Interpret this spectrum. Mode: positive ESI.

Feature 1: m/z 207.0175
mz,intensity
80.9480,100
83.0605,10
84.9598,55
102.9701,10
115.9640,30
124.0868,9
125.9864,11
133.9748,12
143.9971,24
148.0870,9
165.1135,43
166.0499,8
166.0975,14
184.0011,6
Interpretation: Likely inorganic or metal-containing ion. A better scan would help confirm this. tR 322 s.

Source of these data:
Source: Leptospira
Acquired on: Q Exactive
Preparation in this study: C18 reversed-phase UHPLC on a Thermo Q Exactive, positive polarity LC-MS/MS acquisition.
Sample: method: C18 RP-UHPLC Q Exactive positive mode
